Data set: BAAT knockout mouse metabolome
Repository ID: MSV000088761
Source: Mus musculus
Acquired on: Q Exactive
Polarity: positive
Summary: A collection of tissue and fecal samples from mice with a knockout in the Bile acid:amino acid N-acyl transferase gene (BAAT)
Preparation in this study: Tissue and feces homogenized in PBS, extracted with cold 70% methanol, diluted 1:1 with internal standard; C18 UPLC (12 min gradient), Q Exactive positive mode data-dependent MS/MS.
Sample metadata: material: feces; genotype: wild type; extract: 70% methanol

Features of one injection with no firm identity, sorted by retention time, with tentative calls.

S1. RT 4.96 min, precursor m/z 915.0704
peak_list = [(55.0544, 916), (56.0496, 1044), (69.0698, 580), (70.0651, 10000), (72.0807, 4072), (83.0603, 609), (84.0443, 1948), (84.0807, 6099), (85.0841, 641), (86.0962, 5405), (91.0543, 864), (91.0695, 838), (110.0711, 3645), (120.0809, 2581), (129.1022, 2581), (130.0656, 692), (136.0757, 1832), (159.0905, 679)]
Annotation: Small ions: 136.0757 C8H10NO+, 129.1022 C6H13N2O+, 120.0809 C8H10N+, 110.0711 C5H8N3+, 91.0543 C7H7+, 86.0962 C5H12N+, 84.0807 C5H10N+, 84.0443 C4H6NO+, 83.0603 C4H7N2+, 72.0807 C4H10N+, 70.0651 C4H8N+, 69.0698 C5H9+, 56.0496 C3H6N+, 55.0544 C4H7+. Commonly read as 136.0757 (tyrosine immonium), 120.0809 (phenylalanine immonium), 110.0711 (histidine immonium), though other structures fit. No formula scored well. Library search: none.

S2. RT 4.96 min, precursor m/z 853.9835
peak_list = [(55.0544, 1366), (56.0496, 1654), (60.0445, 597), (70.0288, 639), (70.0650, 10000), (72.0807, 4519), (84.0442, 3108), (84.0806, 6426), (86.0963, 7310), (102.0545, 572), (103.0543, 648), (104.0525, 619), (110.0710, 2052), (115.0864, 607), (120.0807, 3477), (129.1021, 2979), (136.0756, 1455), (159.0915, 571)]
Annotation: Small ions: 159.0915 C10H11N2+, 136.0756 C8H10NO+, 129.1021 C6H13N2O+, 120.0807 C8H10N+, 115.0864 C5H11N2O+, 110.0710 C5H8N3+, 103.0543 C8H7+, 102.0545 C4H8NO2+, 86.0963 C5H12N+, 84.0806 C5H10N+, 84.0442 C4H6NO+, 72.0807 C4H10N+, 70.0650 C4H8N+, 70.0288 C3H4NO+, 60.0445 C2H6NO+, 56.0496 C3H6N+, 55.0544 C4H7+. Commonly read as 120.0807 (phenylalanine immonium), 110.0710 (histidine immonium), 86.0963 (leucine or isoleucine immonium), though other structures fit. No formula scored well. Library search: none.

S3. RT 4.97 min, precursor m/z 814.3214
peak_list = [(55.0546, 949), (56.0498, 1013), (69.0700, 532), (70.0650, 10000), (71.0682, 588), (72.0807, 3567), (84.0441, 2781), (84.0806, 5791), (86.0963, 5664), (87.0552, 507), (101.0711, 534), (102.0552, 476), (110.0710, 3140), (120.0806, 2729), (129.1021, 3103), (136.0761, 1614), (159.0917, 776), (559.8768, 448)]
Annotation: Small ions: 159.0917 C10H11N2+, 136.0761 C8H10NO+, 129.1021 C6H13N2O+, 120.0806 C8H10N+, 110.0710 C5H8N3+, 101.0711 C4H9N2O+, 87.0552 C3H7N2O+, 86.0963 C5H12N+, 84.0806 C5H10N+, 84.0441 C4H6NO+, 72.0807 C4H10N+, 70.0650 C4H8N+, 69.0700 C5H9+, 56.0498 C3H6N+, 55.0546 C4H7+. Commonly read as 136.0761 (tyrosine immonium), 120.0806 (phenylalanine immonium), 110.0710 (histidine immonium), though other structures fit. No formula scored well. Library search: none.

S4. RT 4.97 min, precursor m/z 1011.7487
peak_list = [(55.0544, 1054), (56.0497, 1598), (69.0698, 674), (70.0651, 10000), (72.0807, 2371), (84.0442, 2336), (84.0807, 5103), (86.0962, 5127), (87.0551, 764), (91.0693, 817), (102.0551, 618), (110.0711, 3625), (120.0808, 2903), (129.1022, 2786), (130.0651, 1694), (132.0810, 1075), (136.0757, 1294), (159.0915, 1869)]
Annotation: Small ions: 159.0915 C10H11N2+, 136.0757 C8H10NO+, 132.0810 C9H10N+, 130.0651 C9H8N+, 129.1022 C6H13N2O+, 120.0808 C8H10N+, 110.0711 C5H8N3+, 102.0551 C4H8NO2+, 87.0551 C3H7N2O+, 86.0962 C5H12N+, 84.0807 C5H10N+, 84.0442 C4H6NO+, 72.0807 C4H10N+, 70.0651 C4H8N+, 69.0698 C5H9+, 56.0497 C3H6N+, 55.0544 C4H7+. Commonly read as 159.0915 (tryptophan immonium), 130.0651 (indole methylene), 120.0808 (phenylalanine immonium), though other structures fit. No formula scored well. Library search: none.

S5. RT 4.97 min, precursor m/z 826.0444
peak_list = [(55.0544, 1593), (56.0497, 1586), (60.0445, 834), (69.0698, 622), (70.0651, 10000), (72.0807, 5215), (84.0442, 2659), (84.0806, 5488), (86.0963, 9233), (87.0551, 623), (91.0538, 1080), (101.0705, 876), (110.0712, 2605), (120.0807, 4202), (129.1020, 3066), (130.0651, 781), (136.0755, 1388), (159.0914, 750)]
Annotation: Small ions: 159.0914 C10H11N2+, 136.0755 C8H10NO+, 130.0651 C9H8N+, 129.1020 C6H13N2O+, 120.0807 C8H10N+, 110.0712 C5H8N3+, 101.0705 C4H9N2O+, 91.0538 C7H7+, 87.0551 C3H7N2O+, 86.0963 C5H12N+, 84.0806 C5H10N+, 84.0442 C4H6NO+, 72.0807 C4H10N+, 70.0651 C4H8N+, 69.0698 C5H9+, 60.0445 C2H6NO+, 56.0497 C3H6N+, 55.0544 C4H7+. Commonly read as 120.0807 (phenylalanine immonium), 110.0712 (histidine immonium), 86.0963 (leucine or isoleucine immonium), though other structures fit. No formula scored well. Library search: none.

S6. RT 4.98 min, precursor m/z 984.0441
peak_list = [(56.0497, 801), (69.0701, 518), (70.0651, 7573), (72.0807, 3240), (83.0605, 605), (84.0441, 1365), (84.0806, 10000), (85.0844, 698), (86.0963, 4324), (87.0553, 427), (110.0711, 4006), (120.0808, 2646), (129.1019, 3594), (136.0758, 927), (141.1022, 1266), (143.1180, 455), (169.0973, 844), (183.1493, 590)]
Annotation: Small ions: 169.0973 C8H13N2O2+, 141.1022 C7H13N2O+, 136.0758 C8H10NO+, 129.1019 C6H13N2O+, 120.0808 C8H10N+, 110.0711 C5H8N3+, 86.0963 C5H12N+, 84.0806 C5H10N+, 84.0441 C4H6NO+, 83.0605 C4H7N2+, 72.0807 C4H10N+, 70.0651 C4H8N+, 69.0701 C5H9+, 56.0497 C3H6N+. Commonly read as 120.0808 (phenylalanine immonium), 110.0711 (histidine immonium), 86.0963 (leucine or isoleucine immonium), though other structures fit. No formula scored well. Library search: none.

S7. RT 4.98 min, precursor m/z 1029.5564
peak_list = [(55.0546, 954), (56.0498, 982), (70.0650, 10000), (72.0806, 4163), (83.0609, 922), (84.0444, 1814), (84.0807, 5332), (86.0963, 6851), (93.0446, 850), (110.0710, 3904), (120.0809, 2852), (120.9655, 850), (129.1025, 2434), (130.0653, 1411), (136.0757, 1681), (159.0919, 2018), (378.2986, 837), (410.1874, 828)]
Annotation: Small ions: 159.0919 C10H11N2+, 136.0757 C8H10NO+, 130.0653 C9H8N+, 129.1025 C6H13N2O+, 120.0809 C8H10N+, 110.0710 C5H8N3+, 93.0446 C5H5N2+, 86.0963 C5H12N+, 84.0807 C5H10N+, 84.0444 C4H6NO+, 72.0806 C4H10N+, 70.0650 C4H8N+, 56.0498 C3H6N+, 55.0546 C4H7+. Commonly read as 159.0919 (tryptophan immonium), 136.0757 (tyrosine immonium), 120.0809 (phenylalanine immonium), though other structures fit. No formula scored well. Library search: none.

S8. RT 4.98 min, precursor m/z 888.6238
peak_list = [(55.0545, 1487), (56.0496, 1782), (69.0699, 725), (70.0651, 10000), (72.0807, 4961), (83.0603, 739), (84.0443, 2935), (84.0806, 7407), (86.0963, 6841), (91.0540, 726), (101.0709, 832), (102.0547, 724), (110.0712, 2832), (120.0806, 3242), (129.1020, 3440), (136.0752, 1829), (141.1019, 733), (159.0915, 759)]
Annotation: Small ions: 159.0915 C10H11N2+, 141.1019 C7H13N2O+, 136.0752 C8H10NO+, 129.1020 C6H13N2O+, 120.0806 C8H10N+, 110.0712 C5H8N3+, 102.0547 C4H8NO2+, 101.0709 C4H9N2O+, 91.0540 C7H7+, 86.0963 C5H12N+, 84.0806 C5H10N+, 84.0443 C4H6NO+, 83.0603 C4H7N2+, 72.0807 C4H10N+, 70.0651 C4H8N+, 69.0699 C5H9+, 56.0496 C3H6N+, 55.0545 C4H7+. Commonly read as 136.0752 (tyrosine immonium), 120.0806 (phenylalanine immonium), 110.0712 (histidine immonium), though other structures fit. No formula scored well. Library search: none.

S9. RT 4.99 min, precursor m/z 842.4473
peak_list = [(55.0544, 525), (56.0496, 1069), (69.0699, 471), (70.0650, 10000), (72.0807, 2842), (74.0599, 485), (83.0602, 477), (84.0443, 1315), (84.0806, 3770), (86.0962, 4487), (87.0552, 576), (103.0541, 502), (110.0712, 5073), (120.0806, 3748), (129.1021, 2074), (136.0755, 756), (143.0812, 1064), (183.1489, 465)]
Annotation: Small ions: 143.0812 C6H11N2O2+, 136.0755 C8H10NO+, 129.1021 C6H13N2O+, 120.0806 C8H10N+, 110.0712 C5H8N3+, 103.0541 C8H7+, 87.0552 C3H7N2O+, 86.0962 C5H12N+, 84.0806 C5H10N+, 84.0443 C4H6NO+, 72.0807 C4H10N+, 70.0650 C4H8N+, 56.0496 C3H6N+, 55.0544 C4H7+. Commonly read as 120.0806 (phenylalanine immonium), 110.0712 (histidine immonium), 86.0962 (leucine or isoleucine immonium), though other structures fit. No formula scored well. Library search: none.

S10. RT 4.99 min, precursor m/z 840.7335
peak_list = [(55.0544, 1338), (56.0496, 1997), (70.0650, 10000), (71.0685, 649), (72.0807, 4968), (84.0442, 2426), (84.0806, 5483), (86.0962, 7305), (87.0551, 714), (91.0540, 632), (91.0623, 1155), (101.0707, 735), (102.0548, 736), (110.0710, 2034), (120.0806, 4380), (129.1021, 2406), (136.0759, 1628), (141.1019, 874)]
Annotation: Small ions: 141.1019 C7H13N2O+, 136.0759 C8H10NO+, 129.1021 C6H13N2O+, 120.0806 C8H10N+, 110.0710 C5H8N3+, 102.0548 C4H8NO2+, 101.0707 C4H9N2O+, 91.0540 C7H7+, 87.0551 C3H7N2O+, 86.0962 C5H12N+, 84.0806 C5H10N+, 84.0442 C4H6NO+, 72.0807 C4H10N+, 70.0650 C4H8N+, 56.0496 C3H6N+, 55.0544 C4H7+. Commonly read as 136.0759 (tyrosine immonium), 120.0806 (phenylalanine immonium), 110.0710 (histidine immonium), though other structures fit. No formula scored well. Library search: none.

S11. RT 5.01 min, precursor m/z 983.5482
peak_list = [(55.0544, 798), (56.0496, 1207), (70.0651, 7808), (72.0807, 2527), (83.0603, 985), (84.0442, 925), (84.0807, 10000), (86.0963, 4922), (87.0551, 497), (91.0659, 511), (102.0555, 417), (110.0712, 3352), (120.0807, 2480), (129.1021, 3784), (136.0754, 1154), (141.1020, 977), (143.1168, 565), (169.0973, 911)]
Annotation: Small ions: 169.0973 C8H13N2O2+, 141.1020 C7H13N2O+, 136.0754 C8H10NO+, 129.1021 C6H13N2O+, 120.0807 C8H10N+, 110.0712 C5H8N3+, 86.0963 C5H12N+, 84.0807 C5H10N+, 84.0442 C4H6NO+, 83.0603 C4H7N2+, 72.0807 C4H10N+, 70.0651 C4H8N+, 56.0496 C3H6N+, 55.0544 C4H7+. Commonly read as 120.0807 (phenylalanine immonium), 110.0712 (histidine immonium), 86.0963 (leucine or isoleucine immonium), though other structures fit. No formula scored well. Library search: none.

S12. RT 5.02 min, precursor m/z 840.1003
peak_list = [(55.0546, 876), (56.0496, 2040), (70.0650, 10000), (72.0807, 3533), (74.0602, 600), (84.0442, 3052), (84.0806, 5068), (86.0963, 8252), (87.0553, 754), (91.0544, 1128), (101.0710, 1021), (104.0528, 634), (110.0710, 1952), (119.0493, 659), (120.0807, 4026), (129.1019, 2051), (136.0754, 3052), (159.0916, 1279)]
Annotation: Small ions: 159.0916 C10H11N2+, 136.0754 C8H10NO+, 129.1019 C6H13N2O+, 120.0807 C8H10N+, 110.0710 C5H8N3+, 101.0710 C4H9N2O+, 91.0544 C7H7+, 87.0553 C3H7N2O+, 86.0963 C5H12N+, 84.0806 C5H10N+, 84.0442 C4H6NO+, 74.0602 C3H8NO+, 72.0807 C4H10N+, 70.0650 C4H8N+, 56.0496 C3H6N+, 55.0546 C4H7+. Commonly read as 136.0754 (tyrosine immonium), 120.0807 (phenylalanine immonium), 110.0710 (histidine immonium), though other structures fit. No formula scored well. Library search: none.

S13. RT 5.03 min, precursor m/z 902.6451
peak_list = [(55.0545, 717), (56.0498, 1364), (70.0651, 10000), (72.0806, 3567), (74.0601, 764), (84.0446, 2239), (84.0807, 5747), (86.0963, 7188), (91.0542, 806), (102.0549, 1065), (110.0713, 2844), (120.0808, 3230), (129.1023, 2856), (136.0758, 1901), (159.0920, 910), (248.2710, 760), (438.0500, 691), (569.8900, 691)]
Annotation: Small ions: 159.0920 C10H11N2+, 136.0758 C8H10NO+, 129.1023 C6H13N2O+, 120.0808 C8H10N+, 110.0713 C5H8N3+, 102.0549 C4H8NO2+, 91.0542 C7H7+, 86.0963 C5H12N+, 84.0807 C5H10N+, 84.0446 C4H6NO+, 74.0601 C3H8NO+, 72.0806 C4H10N+, 70.0651 C4H8N+, 56.0498 C3H6N+, 55.0545 C4H7+. Commonly read as 136.0758 (tyrosine immonium), 120.0808 (phenylalanine immonium), 110.0713 (histidine immonium), though other structures fit. No formula scored well. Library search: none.

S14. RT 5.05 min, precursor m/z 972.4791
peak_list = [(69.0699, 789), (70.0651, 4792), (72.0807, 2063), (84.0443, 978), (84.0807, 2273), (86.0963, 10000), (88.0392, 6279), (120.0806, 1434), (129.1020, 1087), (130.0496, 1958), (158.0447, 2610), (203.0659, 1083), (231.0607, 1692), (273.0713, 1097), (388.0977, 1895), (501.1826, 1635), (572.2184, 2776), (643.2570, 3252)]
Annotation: Small ions: 158.0447 C6H8NO4+, 130.0496 C5H8NO3+, 129.1020 C6H13N2O+, 120.0806 C8H10N+, 88.0392 C3H6NO2+, 86.0963 C5H12N+, 84.0807 C5H10N+, 84.0443 C4H6NO+, 72.0807 C4H10N+, 70.0651 C4H8N+, 69.0699 C5H9+. Commonly read as 86.0963 (leucine or isoleucine immonium), 84.0807 (lysine or pipecolate immonium), 70.0651 (proline immonium), though other structures fit. No formula scored well. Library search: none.

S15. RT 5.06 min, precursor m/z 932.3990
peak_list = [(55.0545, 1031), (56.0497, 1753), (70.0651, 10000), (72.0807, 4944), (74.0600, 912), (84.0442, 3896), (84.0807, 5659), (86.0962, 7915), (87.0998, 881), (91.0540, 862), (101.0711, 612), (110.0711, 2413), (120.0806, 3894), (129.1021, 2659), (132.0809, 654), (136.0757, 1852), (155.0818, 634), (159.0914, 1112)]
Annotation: Small ions: 159.0914 C10H11N2+, 155.0818 C7H11N2O2+, 136.0757 C8H10NO+, 132.0809 C9H10N+, 129.1021 C6H13N2O+, 120.0806 C8H10N+, 110.0711 C5H8N3+, 101.0711 C4H9N2O+, 91.0540 C7H7+, 86.0962 C5H12N+, 84.0807 C5H10N+, 84.0442 C4H6NO+, 74.0600 C3H8NO+, 72.0807 C4H10N+, 70.0651 C4H8N+, 56.0497 C3H6N+, 55.0545 C4H7+. Commonly read as 136.0757 (tyrosine immonium), 120.0806 (phenylalanine immonium), 110.0711 (histidine immonium), though other structures fit. No formula scored well. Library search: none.

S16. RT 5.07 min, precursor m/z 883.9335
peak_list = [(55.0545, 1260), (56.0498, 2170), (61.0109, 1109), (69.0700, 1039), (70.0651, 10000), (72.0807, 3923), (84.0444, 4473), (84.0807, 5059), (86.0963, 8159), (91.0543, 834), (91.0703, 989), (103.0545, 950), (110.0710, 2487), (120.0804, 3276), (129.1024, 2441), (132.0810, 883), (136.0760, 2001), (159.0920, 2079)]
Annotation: Small ions: 159.0920 C10H11N2+, 136.0760 C8H10NO+, 132.0810 C9H10N+, 129.1024 C6H13N2O+, 120.0804 C8H10N+, 110.0710 C5H8N3+, 103.0545 C8H7+, 91.0543 C7H7+, 86.0963 C5H12N+, 84.0807 C5H10N+, 84.0444 C4H6NO+, 72.0807 C4H10N+, 70.0651 C4H8N+, 69.0700 C5H9+, 56.0498 C3H6N+, 55.0545 C4H7+. Commonly read as 159.0920 (tryptophan immonium), 136.0760 (tyrosine immonium), 120.0804 (phenylalanine immonium), though other structures fit. No formula scored well. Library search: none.

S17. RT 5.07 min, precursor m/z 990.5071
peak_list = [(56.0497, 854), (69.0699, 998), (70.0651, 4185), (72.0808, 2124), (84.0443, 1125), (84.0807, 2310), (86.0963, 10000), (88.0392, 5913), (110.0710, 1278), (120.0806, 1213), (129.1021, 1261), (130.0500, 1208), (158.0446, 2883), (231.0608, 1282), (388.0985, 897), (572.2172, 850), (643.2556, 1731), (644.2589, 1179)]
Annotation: Small ions: 158.0446 C6H8NO4+, 130.0500 C5H8NO3+, 129.1021 C6H13N2O+, 120.0806 C8H10N+, 110.0710 C5H8N3+, 88.0392 C3H6NO2+, 86.0963 C5H12N+, 84.0807 C5H10N+, 84.0443 C4H6NO+, 72.0808 C4H10N+, 70.0651 C4H8N+, 69.0699 C5H9+, 56.0497 C3H6N+. Commonly read as 86.0963 (leucine or isoleucine immonium), 84.0807 (lysine or pipecolate immonium), 70.0651 (proline immonium), though other structures fit. No formula scored well. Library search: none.

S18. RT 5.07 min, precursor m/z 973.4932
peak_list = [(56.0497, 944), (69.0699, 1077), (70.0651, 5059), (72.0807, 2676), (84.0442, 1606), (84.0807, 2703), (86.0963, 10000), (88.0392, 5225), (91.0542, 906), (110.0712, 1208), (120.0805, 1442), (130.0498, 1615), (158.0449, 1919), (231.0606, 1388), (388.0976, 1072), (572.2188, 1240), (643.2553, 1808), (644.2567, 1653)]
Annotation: Small ions: 158.0449 C6H8NO4+, 130.0498 C5H8NO3+, 120.0805 C8H10N+, 110.0712 C5H8N3+, 91.0542 C7H7+, 88.0392 C3H6NO2+, 86.0963 C5H12N+, 84.0807 C5H10N+, 84.0442 C4H6NO+, 72.0807 C4H10N+, 70.0651 C4H8N+, 69.0699 C5H9+, 56.0497 C3H6N+. Commonly read as 86.0963 (leucine or isoleucine immonium), 84.0807 (lysine or pipecolate immonium), 84.0442 (glutamate or glutamine fragment), though other structures fit. No formula scored well. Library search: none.

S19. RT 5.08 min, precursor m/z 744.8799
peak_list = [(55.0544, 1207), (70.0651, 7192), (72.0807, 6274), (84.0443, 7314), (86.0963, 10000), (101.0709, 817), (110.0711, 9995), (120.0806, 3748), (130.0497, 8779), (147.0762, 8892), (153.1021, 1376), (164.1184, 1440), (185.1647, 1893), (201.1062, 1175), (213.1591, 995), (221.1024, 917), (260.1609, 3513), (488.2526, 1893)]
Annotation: Small ions: 164.1184 C9H14N3+, 153.1021 C8H13N2O+, 147.0762 C5H11N2O3+, 130.0497 C5H8NO3+, 120.0806 C8H10N+, 110.0711 C5H8N3+, 101.0709 C4H9N2O+, 86.0963 C5H12N+, 84.0443 C4H6NO+, 72.0807 C4H10N+, 70.0651 C4H8N+, 55.0544 C4H7+. Commonly read as 120.0806 (phenylalanine immonium), 110.0711 (histidine immonium), 86.0963 (leucine or isoleucine immonium), though other structures fit. No formula scored well. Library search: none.

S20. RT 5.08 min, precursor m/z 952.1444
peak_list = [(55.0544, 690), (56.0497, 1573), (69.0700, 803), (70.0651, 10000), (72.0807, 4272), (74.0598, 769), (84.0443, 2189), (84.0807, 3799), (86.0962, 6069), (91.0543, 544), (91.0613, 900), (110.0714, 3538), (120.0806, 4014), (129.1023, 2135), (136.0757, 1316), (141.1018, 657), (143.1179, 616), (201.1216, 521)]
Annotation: Small ions: 143.1179 C7H15N2O+, 141.1018 C7H13N2O+, 136.0757 C8H10NO+, 129.1023 C6H13N2O+, 120.0806 C8H10N+, 110.0714 C5H8N3+, 91.0543 C7H7+, 86.0962 C5H12N+, 84.0807 C5H10N+, 84.0443 C4H6NO+, 74.0598 C3H8NO+, 72.0807 C4H10N+, 70.0651 C4H8N+, 69.0700 C5H9+, 56.0497 C3H6N+, 55.0544 C4H7+. Commonly read as 120.0806 (phenylalanine immonium), 110.0714 (histidine immonium), 86.0962 (leucine or isoleucine immonium), though other structures fit. No formula scored well. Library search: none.

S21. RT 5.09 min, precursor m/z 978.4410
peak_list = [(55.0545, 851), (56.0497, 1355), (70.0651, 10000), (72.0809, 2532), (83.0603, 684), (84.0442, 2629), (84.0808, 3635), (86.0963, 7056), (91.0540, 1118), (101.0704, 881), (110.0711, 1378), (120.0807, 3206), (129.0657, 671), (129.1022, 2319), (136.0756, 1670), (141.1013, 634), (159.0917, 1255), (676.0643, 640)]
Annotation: Small ions: 159.0917 C10H11N2+, 136.0756 C8H10NO+, 129.1022 C6H13N2O+, 129.0657 C5H9N2O2+, 120.0807 C8H10N+, 110.0711 C5H8N3+, 101.0704 C4H9N2O+, 91.0540 C7H7+, 86.0963 C5H12N+, 84.0808 C5H10N+, 84.0442 C4H6NO+, 83.0603 C4H7N2+, 72.0809 C4H10N+, 70.0651 C4H8N+, 56.0497 C3H6N+, 55.0545 C4H7+. Commonly read as 136.0756 (tyrosine immonium), 120.0807 (phenylalanine immonium), 86.0963 (leucine or isoleucine immonium), though other structures fit. No formula scored well. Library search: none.

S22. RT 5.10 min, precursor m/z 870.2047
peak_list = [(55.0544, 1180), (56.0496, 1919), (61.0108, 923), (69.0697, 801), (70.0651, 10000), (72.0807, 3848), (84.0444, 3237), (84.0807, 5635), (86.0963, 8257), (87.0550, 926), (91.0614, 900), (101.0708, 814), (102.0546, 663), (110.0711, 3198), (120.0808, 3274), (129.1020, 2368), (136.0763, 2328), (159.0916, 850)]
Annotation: Small ions: 159.0916 C10H11N2+, 129.1020 C6H13N2O+, 120.0808 C8H10N+, 110.0711 C5H8N3+, 102.0546 C4H8NO2+, 101.0708 C4H9N2O+, 87.0550 C3H7N2O+, 86.0963 C5H12N+, 84.0807 C5H10N+, 84.0444 C4H6NO+, 72.0807 C4H10N+, 70.0651 C4H8N+, 69.0697 C5H9+, 56.0496 C3H6N+, 55.0544 C4H7+. Commonly read as 120.0808 (phenylalanine immonium), 110.0711 (histidine immonium), 86.0963 (leucine or isoleucine immonium), though other structures fit. No formula scored well. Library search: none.

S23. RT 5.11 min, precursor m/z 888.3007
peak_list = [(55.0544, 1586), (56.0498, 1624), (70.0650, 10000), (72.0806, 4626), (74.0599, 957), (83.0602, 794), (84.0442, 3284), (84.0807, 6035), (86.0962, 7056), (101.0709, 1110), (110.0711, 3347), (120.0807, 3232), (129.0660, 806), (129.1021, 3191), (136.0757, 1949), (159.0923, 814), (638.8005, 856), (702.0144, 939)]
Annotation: Small ions: 136.0757 C8H10NO+, 129.1021 C6H13N2O+, 129.0660 C5H9N2O2+, 120.0807 C8H10N+, 110.0711 C5H8N3+, 101.0709 C4H9N2O+, 86.0962 C5H12N+, 84.0807 C5H10N+, 84.0442 C4H6NO+, 83.0602 C4H7N2+, 74.0599 C3H8NO+, 72.0806 C4H10N+, 70.0650 C4H8N+, 56.0498 C3H6N+, 55.0544 C4H7+. Commonly read as 136.0757 (tyrosine immonium), 120.0807 (phenylalanine immonium), 110.0711 (histidine immonium), though other structures fit. No formula scored well. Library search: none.

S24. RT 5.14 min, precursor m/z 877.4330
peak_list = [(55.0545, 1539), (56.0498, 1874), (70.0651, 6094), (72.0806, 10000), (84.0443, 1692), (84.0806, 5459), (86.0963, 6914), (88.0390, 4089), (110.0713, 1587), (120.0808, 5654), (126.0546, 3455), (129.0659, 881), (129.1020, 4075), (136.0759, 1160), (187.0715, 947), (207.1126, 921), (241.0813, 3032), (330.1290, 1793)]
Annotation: Small ions: 136.0759 C8H10NO+, 129.1020 C6H13N2O+, 129.0659 C5H9N2O2+, 126.0546 C6H8NO2+, 120.0808 C8H10N+, 110.0713 C5H8N3+, 88.0390 C3H6NO2+, 86.0963 C5H12N+, 84.0806 C5H10N+, 84.0443 C4H6NO+, 72.0806 C4H10N+, 70.0651 C4H8N+, 56.0498 C3H6N+, 55.0545 C4H7+. Commonly read as 120.0808 (phenylalanine immonium), 110.0713 (histidine immonium), 86.0963 (leucine or isoleucine immonium), though other structures fit. No formula scored well. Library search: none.

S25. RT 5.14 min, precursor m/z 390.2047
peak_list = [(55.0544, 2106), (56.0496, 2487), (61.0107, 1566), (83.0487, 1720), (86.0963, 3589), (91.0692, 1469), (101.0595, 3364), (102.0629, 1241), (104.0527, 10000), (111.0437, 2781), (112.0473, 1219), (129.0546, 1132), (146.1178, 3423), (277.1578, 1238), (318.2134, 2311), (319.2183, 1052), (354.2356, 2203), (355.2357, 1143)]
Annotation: Small ions: 146.1178 C7H16NO2+, 129.0546 C6H9O3+, 111.0437 C6H7O2+, 101.0595 C5H9O2+, 86.0963 C5H12N+, 83.0487 C5H7O+, 56.0496 C3H6N+, 55.0544 C4H7+. Commonly read as 86.0963 (leucine or isoleucine immonium), though other structures fit. No formula scored well. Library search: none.
